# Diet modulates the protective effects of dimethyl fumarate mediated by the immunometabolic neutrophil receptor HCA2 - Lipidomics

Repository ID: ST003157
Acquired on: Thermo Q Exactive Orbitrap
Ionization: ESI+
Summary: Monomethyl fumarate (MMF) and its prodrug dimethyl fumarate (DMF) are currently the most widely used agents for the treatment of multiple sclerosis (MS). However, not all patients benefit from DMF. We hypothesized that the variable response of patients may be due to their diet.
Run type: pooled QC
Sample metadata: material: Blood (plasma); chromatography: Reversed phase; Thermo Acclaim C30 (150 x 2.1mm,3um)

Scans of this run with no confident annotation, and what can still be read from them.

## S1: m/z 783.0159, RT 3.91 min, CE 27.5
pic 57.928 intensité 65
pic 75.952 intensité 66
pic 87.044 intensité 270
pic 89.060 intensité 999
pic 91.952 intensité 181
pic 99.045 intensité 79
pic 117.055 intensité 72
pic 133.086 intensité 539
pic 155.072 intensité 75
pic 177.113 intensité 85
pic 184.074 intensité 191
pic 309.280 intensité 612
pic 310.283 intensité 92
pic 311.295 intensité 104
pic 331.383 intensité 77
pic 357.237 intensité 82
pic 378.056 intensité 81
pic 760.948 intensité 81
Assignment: Fragments with one fitting formula: 117.055 C5H9O3+, 89.060 C4H9O2+, 87.044 C4H7O2+.

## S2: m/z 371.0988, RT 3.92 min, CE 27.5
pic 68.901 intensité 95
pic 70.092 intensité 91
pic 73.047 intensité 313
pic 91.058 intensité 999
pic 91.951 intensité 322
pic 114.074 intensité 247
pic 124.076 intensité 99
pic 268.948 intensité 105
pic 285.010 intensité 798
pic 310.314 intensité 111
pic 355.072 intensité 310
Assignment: Likely siloxane background ion.

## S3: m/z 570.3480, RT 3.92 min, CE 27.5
pic 51.017 intensité 127
pic 70.009 intensité 105
pic 86.097 intensité 147 C5H12N+
pic 91.950 intensité 257
pic 104.107 intensité 999 C5H14NO+
pic 184.074 intensité 624
pic 362.835 intensité 141
pic 511.281 intensité 409 C25H45NaO7P+
Assignment: Ion C28H54NNaO7P+, likely [M+Na]+ of C28H54NO7P; structure open. This scan alone may not settle the call.

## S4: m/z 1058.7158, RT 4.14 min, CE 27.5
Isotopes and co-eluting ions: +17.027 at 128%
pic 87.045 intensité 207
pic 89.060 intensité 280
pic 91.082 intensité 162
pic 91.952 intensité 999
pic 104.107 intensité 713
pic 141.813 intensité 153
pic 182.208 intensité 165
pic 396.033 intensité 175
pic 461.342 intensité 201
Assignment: Fragments with one fitting formula: 104.107 C5H14NO+, 89.060 C4H9O2+, 87.045 C4H7O2+.

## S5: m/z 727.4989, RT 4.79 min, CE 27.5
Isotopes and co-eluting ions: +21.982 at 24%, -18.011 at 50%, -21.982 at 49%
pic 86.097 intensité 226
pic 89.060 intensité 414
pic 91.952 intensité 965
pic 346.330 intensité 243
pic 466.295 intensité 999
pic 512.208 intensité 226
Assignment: Fragments with one fitting formula: 89.060 C4H9O2+, 86.097 C5H12N+.

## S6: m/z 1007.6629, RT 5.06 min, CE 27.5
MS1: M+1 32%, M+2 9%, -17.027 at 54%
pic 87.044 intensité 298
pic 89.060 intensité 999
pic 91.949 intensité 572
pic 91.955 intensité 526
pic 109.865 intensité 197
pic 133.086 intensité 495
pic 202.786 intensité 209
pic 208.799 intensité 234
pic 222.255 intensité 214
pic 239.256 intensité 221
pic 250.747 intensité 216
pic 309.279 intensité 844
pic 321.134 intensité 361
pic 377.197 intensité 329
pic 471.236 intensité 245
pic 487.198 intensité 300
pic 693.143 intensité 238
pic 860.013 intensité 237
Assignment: Fragments with one fitting formula: 89.060 C4H9O2+, 87.044 C4H7O2+.

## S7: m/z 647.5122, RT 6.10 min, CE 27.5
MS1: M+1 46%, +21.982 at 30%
pic 50.182 intensité 31
pic 53.191 intensité 35
pic 54.502 intensité 33
pic 58.606 intensité 30
pic 61.739 intensité 34
pic 62.504 intensité 34
pic 67.012 intensité 39
pic 91.951 intensité 142
pic 184.074 intensité 999 C5H15NO4P+
Assignment: Ion C35H72N2O6P+, likely [M+H]+ of C35H71N2O6P; structure open.

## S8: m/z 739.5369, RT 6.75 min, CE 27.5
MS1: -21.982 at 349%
pic 62.090 intensité 101
pic 82.952 intensité 128
pic 86.097 intensité 175 C5H12N+
pic 91.953 intensité 398
pic 99.107 intensité 114
pic 232.826 intensité 124
pic 556.472 intensité 999
pic 680.462 intensité 402 C36H68NNaO7P+
Assignment: Probably SM 34:2;O3, C39H77N2O7P, as [M+Na]+.

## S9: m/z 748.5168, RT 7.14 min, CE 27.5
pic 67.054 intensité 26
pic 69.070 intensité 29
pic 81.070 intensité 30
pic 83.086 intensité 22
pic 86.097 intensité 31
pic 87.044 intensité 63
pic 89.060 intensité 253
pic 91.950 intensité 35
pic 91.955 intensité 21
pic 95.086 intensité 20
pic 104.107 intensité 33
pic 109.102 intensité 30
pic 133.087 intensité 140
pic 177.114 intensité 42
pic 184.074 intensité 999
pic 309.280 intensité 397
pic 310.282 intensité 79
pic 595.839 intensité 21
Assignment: Fragments with one fitting formula: 89.060 C4H9O2+, 87.044 C4H7O2+. Formula candidates: C39H75NO10P+ (score 0.10, explains 89%). The spectrum may be mixed.

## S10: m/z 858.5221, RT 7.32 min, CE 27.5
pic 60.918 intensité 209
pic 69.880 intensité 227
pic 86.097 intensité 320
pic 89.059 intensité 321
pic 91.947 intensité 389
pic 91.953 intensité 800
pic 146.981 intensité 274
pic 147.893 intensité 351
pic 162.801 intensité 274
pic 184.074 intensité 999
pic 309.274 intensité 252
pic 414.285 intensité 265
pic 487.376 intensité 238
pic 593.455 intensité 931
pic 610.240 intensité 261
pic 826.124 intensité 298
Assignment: Fragments with one fitting formula: 89.059 C4H9O2+, 86.097 C5H12N+.

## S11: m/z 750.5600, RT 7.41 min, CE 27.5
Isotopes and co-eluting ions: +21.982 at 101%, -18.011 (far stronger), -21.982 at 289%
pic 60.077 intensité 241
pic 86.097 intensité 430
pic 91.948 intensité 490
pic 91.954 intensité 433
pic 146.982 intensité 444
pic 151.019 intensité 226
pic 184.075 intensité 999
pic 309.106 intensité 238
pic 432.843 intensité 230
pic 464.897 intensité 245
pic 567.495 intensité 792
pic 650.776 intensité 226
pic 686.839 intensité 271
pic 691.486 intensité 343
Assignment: Mass differences fit C3H9N to 691.486. Fragments with one fitting formula: 86.097 C5H12N+.

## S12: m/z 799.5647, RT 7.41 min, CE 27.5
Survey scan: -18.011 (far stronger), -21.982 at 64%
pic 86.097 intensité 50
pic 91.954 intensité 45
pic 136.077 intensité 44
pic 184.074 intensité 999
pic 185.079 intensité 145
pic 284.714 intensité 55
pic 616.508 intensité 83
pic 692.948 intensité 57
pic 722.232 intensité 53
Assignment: Probably PC 36:4;O, C44H80NO9P, as [M+H]+. What was isolated is the M+1 isotope of that ion.

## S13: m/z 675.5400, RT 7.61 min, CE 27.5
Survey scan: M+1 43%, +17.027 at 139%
pic 52.547 intensité 26
pic 59.603 intensité 31
pic 71.508 intensité 32
pic 74.407 intensité 29
pic 80.515 intensité 31
pic 81.569 intensité 41
pic 84.347 intensité 32
pic 86.228 intensité 30
pic 90.686 intensité 29
pic 91.949 intensité 121
pic 92.539 intensité 34
pic 103.105 intensité 32
pic 117.262 intensité 34
pic 184.074 intensité 999 C5H15NO4P+
pic 191.282 intensité 33
pic 200.313 intensité 35
Assignment: Ion C37H76N2O6P+, likely [M+H]+ of C37H75N2O6P; structure open.

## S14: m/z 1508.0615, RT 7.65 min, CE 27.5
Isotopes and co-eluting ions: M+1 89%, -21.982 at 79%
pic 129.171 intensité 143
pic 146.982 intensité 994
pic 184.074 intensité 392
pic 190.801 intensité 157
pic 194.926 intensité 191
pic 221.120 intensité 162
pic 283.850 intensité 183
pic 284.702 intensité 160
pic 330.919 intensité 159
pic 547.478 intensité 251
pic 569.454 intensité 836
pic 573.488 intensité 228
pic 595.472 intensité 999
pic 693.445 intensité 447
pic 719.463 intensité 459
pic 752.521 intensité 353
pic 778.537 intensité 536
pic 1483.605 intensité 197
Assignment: Best ion formula, uncertain: C84H153N2O16P2+. This ion alone may not settle the call. Some main peaks are unassigned, so the spectrum may be mixed.

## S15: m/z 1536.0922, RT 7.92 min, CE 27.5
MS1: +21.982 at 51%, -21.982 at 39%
pic 146.982 intensité 45
pic 179.790 intensité 33
pic 184.074 intensité 999 C5H15NO4P+
pic 194.208 intensité 37
pic 346.501 intensité 35
pic 354.035 intensité 35
pic 434.960 intensité 35
pic 491.828 intensité 39
pic 813.636 intensité 42
Assignment: Best ion formula, uncertain: C86H157N2O16P2+.

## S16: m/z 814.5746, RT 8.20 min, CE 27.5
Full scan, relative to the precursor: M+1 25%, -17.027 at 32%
pic 58.032 intensité 54
pic 86.097 intensité 73 C5H12N+
pic 91.947 intensité 101
pic 91.953 intensité 220
pic 141.815 intensité 54
pic 169.061 intensité 60
pic 172.999 intensité 57 C6H6O4P+
pic 184.074 intensité 999 C5H15NO4P+
pic 631.522 intensité 114
pic 636.869 intensité 82
pic 718.248 intensité 65
pic 732.782 intensité 66
Assignment: A weak lead: PC O-40:8;O, C48H82NO8P, [M+H-H2O]+.

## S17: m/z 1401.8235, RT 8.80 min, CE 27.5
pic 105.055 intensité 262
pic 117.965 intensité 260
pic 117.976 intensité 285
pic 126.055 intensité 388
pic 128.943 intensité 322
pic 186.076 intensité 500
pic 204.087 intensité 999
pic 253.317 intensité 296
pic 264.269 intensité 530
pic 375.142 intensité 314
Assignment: Tentatively CCCCCCCCCCCCCC=CC(O)C(COC1OC(CO)C(OC2OC(CO)C(OC3OC(CO)C(O)C(O)C3NC(C)=O)C(OC3(C(=O)O)CC(O)C(NC(=O)CO)C(C(O)C(O)CO)O3)C2O)C(O)C1O)NC(=O)CCCCCCCCCCCCCCCCC or a related isomer (C67H121N3O27, [M+H]+). Likely class: Sphingolipids. What was isolated is the M+1 isotope of that ion.

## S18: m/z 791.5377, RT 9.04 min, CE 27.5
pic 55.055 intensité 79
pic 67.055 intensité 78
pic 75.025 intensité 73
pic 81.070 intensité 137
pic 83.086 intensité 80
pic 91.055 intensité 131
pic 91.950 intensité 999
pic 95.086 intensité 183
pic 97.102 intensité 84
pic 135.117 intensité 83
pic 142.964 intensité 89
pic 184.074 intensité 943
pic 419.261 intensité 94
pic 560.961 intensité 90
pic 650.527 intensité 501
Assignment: Best ion formula, uncertain: C45H77NO8P+. What was isolated is the M+1 isotope of that ion.

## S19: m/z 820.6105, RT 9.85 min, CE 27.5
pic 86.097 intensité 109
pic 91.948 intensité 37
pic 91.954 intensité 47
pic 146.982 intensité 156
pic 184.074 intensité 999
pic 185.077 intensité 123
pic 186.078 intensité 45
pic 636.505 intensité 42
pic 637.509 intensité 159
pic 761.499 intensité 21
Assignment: Probably PC O-40:7, C48H84NO7P, as [M+H]+. What was isolated is the M+2 isotope of that ion. The spectrum may be mixed.

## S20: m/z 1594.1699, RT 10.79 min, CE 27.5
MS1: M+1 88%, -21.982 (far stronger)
pic 146.982 intensité 156 C2H5NaO4P+
pic 184.074 intensité 999
pic 198.089 intensité 32
pic 578.527 intensité 37
pic 599.503 intensité 56
pic 600.509 intensité 62
pic 625.518 intensité 36
pic 649.521 intensité 136
pic 650.524 intensité 148
pic 651.528 intensité 37
pic 723.498 intensité 53
pic 724.497 intensité 30
pic 773.510 intensité 42
pic 774.518 intensité 41
pic 782.577 intensité 32
pic 784.582 intensité 33
pic 832.588 intensité 35
pic 833.594 intensité 37
Assignment: Probably PC 36:2, C44H84NO8P, as [2M+Na]+. This ion alone may not settle the call.

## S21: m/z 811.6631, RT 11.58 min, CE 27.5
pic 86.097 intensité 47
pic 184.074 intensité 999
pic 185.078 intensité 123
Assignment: Not annotated. The spectrum may be mixed.

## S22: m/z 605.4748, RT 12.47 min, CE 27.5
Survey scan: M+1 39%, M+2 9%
pic 57.070 intensité 143 C4H9+
pic 69.070 intensité 61 C5H9+
pic 71.086 intensité 178 C5H11+
pic 81.070 intensité 141 C6H9+
pic 83.086 intensité 94 C6H11+
pic 85.101 intensité 134 C6H13+
pic 95.086 intensité 206 C7H11+
pic 97.102 intensité 85 C7H13+
pic 109.102 intensité 146 C8H13+
pic 155.143 intensité 220 C10H19O+
pic 183.175 intensité 99 C12H23O+
pic 383.317 intensité 294
pic 405.299 intensité 212 C23H42NaO4+
pic 411.348 intensité 395
pic 433.330 intensité 313 C25H46NaO4+
pic 439.380 intensité 62
pic 461.362 intensité 56 C27H50NaO4+
pic 605.476 intensité 999 C35H66NaO6+ (precursor)
Assignment: Ion C35H66NaO6+, likely [M+Na]+ of C35H66O6; structure open. This scan alone may not settle the call.

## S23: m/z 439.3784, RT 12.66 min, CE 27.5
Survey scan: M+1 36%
pic 57.070 intensité 946 C4H9+
pic 67.055 intensité 247 C5H7+
pic 69.070 intensité 87 C5H9+
pic 71.086 intensité 689 C5H11+
pic 81.070 intensité 299 C6H9+
pic 83.086 intensité 397 C6H11+
pic 85.101 intensité 580 C6H13+
pic 91.952 intensité 318
pic 95.086 intensité 999 C7H11+
pic 97.102 intensité 167 C7H13+
pic 99.117 intensité 74 C7H15+
pic 102.035 intensité 46
pic 109.102 intensité 744 C8H13+
pic 123.117 intensité 200 C9H15+
pic 155.143 intensité 72 C10H19O+
pic 165.165 intensité 102 C12H21+
pic 183.175 intensité 664 C12H23O+
pic 439.380 intensité 628 C27H51O4+ (precursor)
Assignment: Composition C27H51O4+; not identified further.

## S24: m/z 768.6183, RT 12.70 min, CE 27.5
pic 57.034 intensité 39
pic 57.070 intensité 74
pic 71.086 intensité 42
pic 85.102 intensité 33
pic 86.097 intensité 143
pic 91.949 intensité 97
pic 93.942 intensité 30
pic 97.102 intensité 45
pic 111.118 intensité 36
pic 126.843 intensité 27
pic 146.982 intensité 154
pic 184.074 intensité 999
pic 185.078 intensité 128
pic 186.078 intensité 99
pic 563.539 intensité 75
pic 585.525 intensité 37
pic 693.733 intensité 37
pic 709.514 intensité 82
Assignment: Fragments with one fitting formula: 86.097 C5H12N+, 57.070 C4H9+. The spectrum may be mixed.

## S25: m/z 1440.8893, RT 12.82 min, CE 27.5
pic 161.044 intensité 402
pic 186.077 intensité 778 C8H12NO4+
pic 204.088 intensité 925 C8H14NO5+
pic 218.956 intensité 355
pic 264.269 intensité 999 C18H34N+
pic 328.268 intensité 372
pic 757.631 intensité 399
Assignment: Ion C71H130N3O26+, likely [M+H]+ of C71H129N3O26; structure open.
Ranked candidates for C71H129N3O26 [M+H]+: GM2 d18:1/22:0, CCCCCCCCCCCCCC=CC(O)C(COC1OC(CO)C(OC2OC(CO)C(OC3OC(CO)C(O)C(O)C3NC(C)=O)C(OC3(C(=O)O)CC(O)C(NC(C)=O)C(C(O)C(O)CO)O3)C2O)C(O)C1O)NC(=O)CCCCCCCCCCCCCCCCCCCCC 22%; GM2 d20:0/20:1, CCCCCCCCC=CCCCCCCCCCC(=O)NC(COC1OC(CO)C(OC2OC(CO)C(OC3OC(CO)C(O)C(O)C3NC(C)=O)C(OC3(C(=O)O)CC(O)C(NC(C)=O)C(C(O)C(O)CO)O3)C2O)C(O)C1O)C(O)CCCCCCCCCCCCCCCCC 9%; CCCCCCCCCCCCCC=CC(O)C(COC1OC(CO)C(OC2OC(CO)C(OC3OC(COC4(C(=O)O)CC(O)C(NC(C)=O)C(C(O)C(O)CO)O4)C(O)C(O)C3NC(C)=O)C(O)C2O)C(O)C1O)NC(=O)CCCCCCCCCCCCCCCCCCCCC 6%; GM2 d18:0/22:1, CCCCCCCCC=CCCCCCCCCCCCC(=O)NC(COC1OC(CO)C(OC2OC(CO)C(OC3OC(CO)C(O)C(O)C3NC(C)=O)C(OC3(C(=O)O)CC(O)C(NC(C)=O)C(C(O)C(O)CO)O3)C2O)C(O)C1O)C(O)CCCCCCCCCCCCCCC 5%; none of these 58%
